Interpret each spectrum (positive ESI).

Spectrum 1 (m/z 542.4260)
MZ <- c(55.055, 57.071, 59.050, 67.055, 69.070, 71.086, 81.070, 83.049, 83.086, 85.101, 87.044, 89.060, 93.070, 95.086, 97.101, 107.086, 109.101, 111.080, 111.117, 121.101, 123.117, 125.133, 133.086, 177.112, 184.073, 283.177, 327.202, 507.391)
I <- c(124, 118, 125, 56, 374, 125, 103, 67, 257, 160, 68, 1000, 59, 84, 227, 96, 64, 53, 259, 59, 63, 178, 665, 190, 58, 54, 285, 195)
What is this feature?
Likely formula C27H56O9 ([M+NH4]+, ion C27H60NO9+). Observed at 4.4 min.
Ranked candidates for C27H56O9 [M+NH4]+: CCCCCCCCCCCC(O)COCCOCCOCCOCCOCCOCCOCCO (in silico): 9%; CCCCCCCCCCCCOCOCCOCCOCCOCCOCCOCCOCCO: 5%; none of these: 86%
Assigned peaks: m/z 55.055 C4H7+; m/z 57.071 C4H9+; m/z 59.050 C3H7O+; m/z 67.055 C5H7+; m/z 69.070 C5H9+; m/z 71.086 C5H11+; m/z 81.070 C6H9+; m/z 83.049 C5H7O+; m/z 83.086 C6H11+; m/z 85.101 C6H13+; m/z 87.044 C4H7O2+; m/z 89.060 C4H9O2+; m/z 93.070 C7H9+; m/z 95.086 C7H11+; m/z 97.101 C7H13+; m/z 107.086 C8H11+; m/z 109.101 C8H13+; m/z 111.080 C7H11O+; m/z 111.117 C8H15+; m/z 121.101 C9H13+; m/z 123.117 C9H15+; m/z 125.133 C9H17+; m/z 133.086 C6H13O3+; m/z 177.112 C8H17O4+; m/z 327.202 C14H31O8+; m/z 507.391 C27H55O8+ (loss of H2O + NH3)

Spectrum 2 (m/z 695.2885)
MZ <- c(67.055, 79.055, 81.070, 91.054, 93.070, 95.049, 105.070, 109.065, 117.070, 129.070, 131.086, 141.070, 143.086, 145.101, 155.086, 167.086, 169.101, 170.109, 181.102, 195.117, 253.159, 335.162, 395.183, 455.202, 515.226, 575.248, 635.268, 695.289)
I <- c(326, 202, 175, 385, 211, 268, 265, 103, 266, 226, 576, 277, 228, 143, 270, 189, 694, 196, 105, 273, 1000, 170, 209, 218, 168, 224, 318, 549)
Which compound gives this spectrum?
Likely formula C32H48O15 ([M+Na]+, ion C32H48NaO15+). Another ion of the same compound would help confirm this. Observed at 4.4 min.
Assigned peaks: m/z 67.055 C5H7+; m/z 79.055 C6H7+; m/z 81.070 C6H9+; m/z 91.054 C7H7+; m/z 93.070 C7H9+; m/z 95.049 C6H7O+; m/z 105.070 C8H9+; m/z 109.065 C7H9O+; m/z 117.070 C9H9+; m/z 129.070 C10H9+; m/z 131.086 C10H11+; m/z 141.070 C11H9+; m/z 143.086 C11H11+; m/z 145.101 C11H13+; m/z 155.086 C12H11+; m/z 167.086 C13H11+; m/z 169.101 C13H13+; m/z 170.109 C13H14+•; m/z 181.102 C14H13+; m/z 195.117 C15H15+; m/z 253.159 C18H21O+; m/z 335.162 C20H24NaO3+; m/z 395.183 C22H28NaO5+; m/z 515.226 C26H36NaO9+; m/z 635.268 C30H44NaO13+ (loss of C2H4O2); m/z 695.289 C32H48NaO15+ precursor

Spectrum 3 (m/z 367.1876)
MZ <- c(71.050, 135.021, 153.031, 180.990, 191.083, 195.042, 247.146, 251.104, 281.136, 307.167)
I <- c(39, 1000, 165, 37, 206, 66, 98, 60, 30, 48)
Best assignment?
Candidate ion formulas, none certain: C16H32O7P+ 0.45; C21H28NaO4+ 0.12. Observed at 4.4 min.

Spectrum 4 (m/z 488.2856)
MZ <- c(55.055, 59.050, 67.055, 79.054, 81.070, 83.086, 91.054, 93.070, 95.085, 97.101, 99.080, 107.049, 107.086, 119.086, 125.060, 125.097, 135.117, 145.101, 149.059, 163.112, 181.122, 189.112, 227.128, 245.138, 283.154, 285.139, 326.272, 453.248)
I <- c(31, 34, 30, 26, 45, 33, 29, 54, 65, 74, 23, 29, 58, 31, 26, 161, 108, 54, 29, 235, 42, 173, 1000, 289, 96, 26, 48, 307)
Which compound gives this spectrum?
Ion formula probably C24H42NO9+. Another ion of the same compound would help confirm this. Observed at 4.3 min.
Assigned peaks: m/z 81.070 C6H9+; m/z 93.070 C7H9+; m/z 95.085 C7H11+; m/z 97.101 C7H13+; m/z 107.086 C8H11+; m/z 125.097 C8H13O+; m/z 135.117 C10H15+; m/z 145.101 C11H13+; m/z 163.112 C11H15O+; m/z 181.122 C11H17O2+; m/z 189.112 C9H17O4+; m/z 227.128 C12H19O4+; m/z 245.138 C12H21O5+; m/z 283.154 C15H23O5+; m/z 453.248 C24H37O8+ (loss of H2O + NH3)

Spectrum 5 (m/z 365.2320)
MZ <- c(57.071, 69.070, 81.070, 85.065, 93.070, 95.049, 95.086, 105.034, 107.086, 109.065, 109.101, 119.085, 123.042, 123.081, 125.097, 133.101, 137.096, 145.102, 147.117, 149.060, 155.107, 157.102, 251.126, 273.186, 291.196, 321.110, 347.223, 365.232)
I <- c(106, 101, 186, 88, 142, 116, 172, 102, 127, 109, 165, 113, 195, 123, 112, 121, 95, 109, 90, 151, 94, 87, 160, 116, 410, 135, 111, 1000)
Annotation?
Neutral losses: H2O to 347.223. By mass alone: 157.102 C12H13+, 155.107 C9H15O2+, 147.117 C11H15+, 145.102 C11H13+, 137.096 C9H13O+, 133.101 C10H13+, 125.097 C8H13O+, 123.081 C8H11O+, 119.085 C9H11+, 109.101 C8H13+, 109.065 C7H9O+, 107.086 C8H11+, 95.086 C7H11+, 95.049 C6H7O+, 93.070 C7H9+, 85.065 C5H9O+, 81.070 C6H9+, 69.070 C5H9+, 57.071 C4H9+. Observed at 4.4 min.

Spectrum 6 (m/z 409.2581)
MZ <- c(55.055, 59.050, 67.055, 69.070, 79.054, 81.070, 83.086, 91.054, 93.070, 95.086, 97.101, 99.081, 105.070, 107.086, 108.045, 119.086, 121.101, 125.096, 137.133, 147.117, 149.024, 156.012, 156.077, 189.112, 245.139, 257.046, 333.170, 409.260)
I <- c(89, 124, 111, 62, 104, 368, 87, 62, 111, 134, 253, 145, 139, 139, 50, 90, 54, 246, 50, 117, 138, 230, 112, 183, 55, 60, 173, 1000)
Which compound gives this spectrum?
Ion formula probably C23H37O6+. Another ion of the same compound would help confirm this. Observed at 4.4 min.
Assigned peaks: m/z 55.055 C4H7+; m/z 59.050 C3H7O+; m/z 67.055 C5H7+; m/z 69.070 C5H9+; m/z 79.054 C6H7+; m/z 81.070 C6H9+; m/z 83.086 C6H11+; m/z 91.054 C7H7+; m/z 93.070 C7H9+; m/z 95.086 C7H11+; m/z 97.101 C7H13+; m/z 99.081 C6H11O+; m/z 105.070 C8H9+; m/z 107.086 C8H11+; m/z 119.086 C9H11+; m/z 121.101 C9H13+; m/z 125.096 C8H13O+; m/z 137.133 C10H17+; m/z 147.117 C11H15+; m/z 149.024 C8H5O3+; m/z 189.112 C9H17O4+; m/z 245.139 C12H21O5+; m/z 409.260 C23H37O6+ precursor

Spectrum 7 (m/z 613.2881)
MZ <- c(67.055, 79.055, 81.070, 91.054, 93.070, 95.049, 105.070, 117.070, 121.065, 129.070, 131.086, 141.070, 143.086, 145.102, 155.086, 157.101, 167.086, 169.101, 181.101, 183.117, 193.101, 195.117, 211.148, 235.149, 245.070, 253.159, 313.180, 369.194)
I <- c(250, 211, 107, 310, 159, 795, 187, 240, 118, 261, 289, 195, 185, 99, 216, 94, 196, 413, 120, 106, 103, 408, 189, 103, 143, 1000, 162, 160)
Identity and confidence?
By mass alone: 169.101 C13H13+, 157.101 C12H13+, 155.086 C12H11+, 145.102 C11H13+, 143.086 C11H11+, 141.070 C11H9+, 131.086 C10H11+, 129.070 C10H9+, 121.065 C8H9O+, 117.070 C9H9+, 105.070 C8H9+, 95.049 C6H7O+, 93.070 C7H9+, 91.054 C7H7+, 81.070 C6H9+, 79.055 C6H7+, 67.055 C5H7+. Commonly read as 91.054 (benzyl or tropylium), though other structures fit. Observed at 4.4 min.

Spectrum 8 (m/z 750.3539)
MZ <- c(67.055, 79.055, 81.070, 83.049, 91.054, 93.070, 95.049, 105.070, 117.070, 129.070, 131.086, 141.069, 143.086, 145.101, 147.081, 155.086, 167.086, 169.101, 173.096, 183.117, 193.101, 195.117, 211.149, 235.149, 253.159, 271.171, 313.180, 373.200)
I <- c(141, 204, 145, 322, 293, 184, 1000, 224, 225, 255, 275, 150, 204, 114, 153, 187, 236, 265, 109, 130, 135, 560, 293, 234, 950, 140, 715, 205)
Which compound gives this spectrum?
Likely formula C34H52O17 ([M+NH4]+, ion C34H56NO17+). Observed at 4.4 min.
Assigned peaks: m/z 67.055 C5H7+; m/z 79.055 C6H7+; m/z 81.070 C6H9+; m/z 83.049 C5H7O+; m/z 91.054 C7H7+; m/z 93.070 C7H9+; m/z 95.049 C6H7O+; m/z 105.070 C8H9+; m/z 117.070 C9H9+; m/z 129.070 C10H9+; m/z 131.086 C10H11+; m/z 141.069 C11H9+; m/z 143.086 C11H11+; m/z 145.101 C11H13+; m/z 147.081 C10H11O+; m/z 155.086 C12H11+; m/z 167.086 C13H11+; m/z 169.101 C13H13+; m/z 173.096 C12H13O+; m/z 183.117 C14H15+; m/z 193.101 C15H13+; m/z 195.117 C15H15+; m/z 211.149 C16H19+; m/z 235.149 C18H19+; m/z 253.159 C18H21O+; m/z 313.180 C20H25O3+; m/z 373.200 C22H29O5+

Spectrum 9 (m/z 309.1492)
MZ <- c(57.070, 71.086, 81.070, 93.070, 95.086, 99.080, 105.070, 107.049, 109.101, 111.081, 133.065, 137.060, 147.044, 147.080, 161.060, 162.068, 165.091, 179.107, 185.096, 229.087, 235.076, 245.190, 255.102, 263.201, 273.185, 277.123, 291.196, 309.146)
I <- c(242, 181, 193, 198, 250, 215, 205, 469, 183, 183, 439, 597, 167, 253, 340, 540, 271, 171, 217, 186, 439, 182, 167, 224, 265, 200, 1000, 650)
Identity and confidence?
Ion formula probably C20H21O3+. Observed at 4.4 min.
Ranked candidates for C20H22O4 [M+H-H2O]+: Galeon, COc1cc2ccc1Oc1cc(ccc1O)CCC(=O)CCCC2: 10%; none of these: 90%
Assigned peaks: m/z 57.070 C4H9+; m/z 71.086 C5H11+; m/z 81.070 C6H9+; m/z 93.070 C7H9+; m/z 95.086 C7H11+; m/z 99.080 C6H11O+; m/z 105.070 C8H9+; m/z 107.049 C7H7O+; m/z 109.101 C8H13+; m/z 111.081 C7H11O+; m/z 133.065 C9H9O+; m/z 137.060 C8H9O2+; m/z 147.044 C9H7O2+; m/z 147.080 C10H11O+; m/z 161.060 C10H9O2+; m/z 162.068 C10H10O2+•; m/z 165.091 C10H13O2+; m/z 179.107 C11H15O2+; m/z 185.096 C13H13O+; m/z 235.076 C16H11O2+ (loss of C4H10O); m/z 255.102 C16H15O3+ (loss of C4H6); m/z 277.123 C19H17O2+ (loss of CH4O); m/z 309.146 C20H21O3+ precursor

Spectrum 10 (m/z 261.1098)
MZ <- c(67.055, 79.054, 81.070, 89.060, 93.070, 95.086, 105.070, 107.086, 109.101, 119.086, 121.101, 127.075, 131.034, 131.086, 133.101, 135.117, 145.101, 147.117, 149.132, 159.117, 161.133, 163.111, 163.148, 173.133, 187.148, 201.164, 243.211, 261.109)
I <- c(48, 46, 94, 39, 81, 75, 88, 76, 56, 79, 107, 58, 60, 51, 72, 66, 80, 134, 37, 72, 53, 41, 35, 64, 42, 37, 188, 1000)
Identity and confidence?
Likely formula C13H18O4 ([M+Na]+, ion C13H18NaO4+). Observed at 4.4 min.
Assigned peaks: m/z 67.055 C5H7+; m/z 79.054 C6H7+; m/z 81.070 C6H9+; m/z 89.060 C4H9O2+; m/z 93.070 C7H9+; m/z 95.086 C7H11+; m/z 105.070 C8H9+; m/z 107.086 C8H11+; m/z 109.101 C8H13+; m/z 119.086 C9H11+; m/z 121.101 C9H13+; m/z 127.075 C7H11O2+; m/z 131.034 C5H7O4+; m/z 131.086 C10H11+; m/z 133.101 C10H13+; m/z 135.117 C10H15+; m/z 145.101 C11H13+; m/z 147.117 C11H15+; m/z 149.132 C11H17+; m/z 159.117 C12H15+; m/z 163.111 C11H15O+ (loss of C2H3NaO3); m/z 261.109 C13H18NaO4+ precursor

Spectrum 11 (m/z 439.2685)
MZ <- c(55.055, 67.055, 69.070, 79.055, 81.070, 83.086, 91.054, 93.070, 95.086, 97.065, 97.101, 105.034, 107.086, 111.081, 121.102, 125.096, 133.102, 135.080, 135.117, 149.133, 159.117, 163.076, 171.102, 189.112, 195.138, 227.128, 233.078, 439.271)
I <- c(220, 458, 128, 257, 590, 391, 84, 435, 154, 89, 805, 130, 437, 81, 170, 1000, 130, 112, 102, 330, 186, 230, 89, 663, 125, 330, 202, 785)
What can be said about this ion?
Ion formula probably C24H39O7+. Observed at 4.4 min.
Assigned peaks: m/z 55.055 C4H7+; m/z 67.055 C5H7+; m/z 69.070 C5H9+; m/z 79.055 C6H7+; m/z 81.070 C6H9+; m/z 83.086 C6H11+; m/z 91.054 C7H7+; m/z 93.070 C7H9+; m/z 95.086 C7H11+; m/z 97.065 C6H9O+; m/z 97.101 C7H13+; m/z 105.034 C7H5O+; m/z 107.086 C8H11+; m/z 111.081 C7H11O+; m/z 121.102 C9H13+; m/z 125.096 C8H13O+; m/z 133.102 C10H13+; m/z 135.080 C9H11O+; m/z 135.117 C10H15+; m/z 149.133 C11H17+; m/z 159.117 C12H15+; m/z 163.076 C10H11O2+; m/z 171.102 C9H15O3+; m/z 189.112 C9H17O4+; m/z 195.138 C12H19O2+; m/z 227.128 C12H19O4+; m/z 439.271 C24H39O7+ precursor

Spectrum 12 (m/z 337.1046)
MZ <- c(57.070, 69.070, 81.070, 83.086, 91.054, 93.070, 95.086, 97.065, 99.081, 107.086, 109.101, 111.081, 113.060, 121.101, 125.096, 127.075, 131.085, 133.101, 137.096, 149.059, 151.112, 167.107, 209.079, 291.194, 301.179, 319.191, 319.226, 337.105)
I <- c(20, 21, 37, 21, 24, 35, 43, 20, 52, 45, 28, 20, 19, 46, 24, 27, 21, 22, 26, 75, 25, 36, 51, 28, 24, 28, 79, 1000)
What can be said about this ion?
Ion formula probably C18H18NaO5+. Observed at 4.3 min.
Assigned peaks: m/z 57.070 C4H9+; m/z 69.070 C5H9+; m/z 81.070 C6H9+; m/z 83.086 C6H11+; m/z 91.054 C7H7+; m/z 93.070 C7H9+; m/z 95.086 C7H11+; m/z 97.065 C6H9O+; m/z 99.081 C6H11O+; m/z 107.086 C8H11+; m/z 109.101 C8H13+; m/z 111.081 C7H11O+; m/z 113.060 C6H9O2+; m/z 121.101 C9H13+; m/z 125.096 C8H13O+; m/z 127.075 C7H11O2+; m/z 131.085 C10H11+; m/z 133.101 C10H13+; m/z 137.096 C9H13O+; m/z 149.059 C9H9O2+; m/z 151.112 C10H15O+; m/z 167.107 C10H15O2+; m/z 337.105 C18H18NaO5+ precursor

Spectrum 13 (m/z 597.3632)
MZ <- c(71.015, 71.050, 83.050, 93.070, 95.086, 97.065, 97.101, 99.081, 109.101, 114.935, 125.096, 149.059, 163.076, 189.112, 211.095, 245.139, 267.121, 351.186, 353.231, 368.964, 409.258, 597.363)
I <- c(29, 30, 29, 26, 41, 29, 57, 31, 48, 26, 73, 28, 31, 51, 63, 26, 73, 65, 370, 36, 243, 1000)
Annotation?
Likely formula C30H54O10 ([M+Na]+, ion C30H54NaO10+). Observed at 4.4 min.
Assigned peaks: m/z 71.050 C4H7O+; m/z 83.050 C5H7O+; m/z 93.070 C7H9+; m/z 95.086 C7H11+; m/z 97.065 C6H9O+; m/z 97.101 C7H13+; m/z 99.081 C6H11O+; m/z 109.101 C8H13+; m/z 125.096 C8H13O+; m/z 149.059 C9H9O2+; m/z 163.076 C10H11O2+; m/z 189.112 C9H17O4+; m/z 211.095 C9H16NaO4+; m/z 245.139 C12H21O5+; m/z 267.121 C12H20NaO5+; m/z 353.231 C18H34NaO5+; m/z 597.363 C30H54NaO10+ precursor

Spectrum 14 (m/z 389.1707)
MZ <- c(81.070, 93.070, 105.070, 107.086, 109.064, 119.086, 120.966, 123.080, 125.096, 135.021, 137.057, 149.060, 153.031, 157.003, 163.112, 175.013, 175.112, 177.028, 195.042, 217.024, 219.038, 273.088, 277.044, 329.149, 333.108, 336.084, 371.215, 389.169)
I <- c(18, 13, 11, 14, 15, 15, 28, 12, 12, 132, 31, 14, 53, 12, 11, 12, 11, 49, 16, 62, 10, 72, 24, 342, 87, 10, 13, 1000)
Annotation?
Likely formula C16H31O7P ([M+Na]+, ion C16H31NaO7P+). Observed at 4.5 min.
Assigned peaks: m/z 81.070 C6H9+; m/z 107.086 C8H11+; m/z 109.064 C7H9O+; m/z 119.086 C9H11+; m/z 137.057 C6H10NaO2+; m/z 149.060 C9H9O2+; m/z 177.028 C4H11NaO4P+; m/z 217.024 C6H11NaO5P+; m/z 277.044 C8H15NaO7P+; m/z 329.149 C14H27NaO5P+ (loss of C2H4O2); m/z 333.108 C12H23NaO7P+ (loss of C4H8); m/z 389.169 C16H31NaO7P+ precursor

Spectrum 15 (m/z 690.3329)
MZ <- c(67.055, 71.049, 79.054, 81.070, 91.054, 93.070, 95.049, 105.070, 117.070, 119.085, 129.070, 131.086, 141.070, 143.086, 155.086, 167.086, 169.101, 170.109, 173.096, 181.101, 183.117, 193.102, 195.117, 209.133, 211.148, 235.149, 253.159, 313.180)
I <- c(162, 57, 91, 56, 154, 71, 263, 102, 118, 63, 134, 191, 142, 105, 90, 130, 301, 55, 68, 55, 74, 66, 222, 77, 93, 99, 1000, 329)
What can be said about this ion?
Likely formula C32H48O15 ([M+NH4]+, ion C32H52NO15+). Observed at 4.4 min.
Assigned peaks: m/z 67.055 C5H7+; m/z 71.049 C4H7O+; m/z 79.054 C6H7+; m/z 81.070 C6H9+; m/z 91.054 C7H7+; m/z 93.070 C7H9+; m/z 95.049 C6H7O+; m/z 105.070 C8H9+; m/z 117.070 C9H9+; m/z 119.085 C9H11+; m/z 129.070 C10H9+; m/z 131.086 C10H11+; m/z 141.070 C11H9+; m/z 143.086 C11H11+; m/z 155.086 C12H11+; m/z 167.086 C13H11+; m/z 169.101 C13H13+; m/z 173.096 C12H13O+; m/z 181.101 C14H13+; m/z 183.117 C14H15+; m/z 193.102 C15H13+; m/z 195.117 C15H15+; m/z 209.133 C16H17+; m/z 211.148 C16H19+; m/z 235.149 C18H19+; m/z 253.159 C18H21O+; m/z 313.180 C20H25O3+

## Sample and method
Species: Homo sapiens
Instrument: Q Exactive
Study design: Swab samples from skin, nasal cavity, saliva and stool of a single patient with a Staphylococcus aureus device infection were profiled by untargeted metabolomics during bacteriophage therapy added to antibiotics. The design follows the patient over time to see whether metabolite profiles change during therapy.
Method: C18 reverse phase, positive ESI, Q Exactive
Clinical group: Staphylococcus aureus device infection
Treatment: bacteriophage therapy with antibiotics
Extract: methanol-water (4:1)
Time: day 7
Material: saliva swab
Project: Bacteriophage
MassIVE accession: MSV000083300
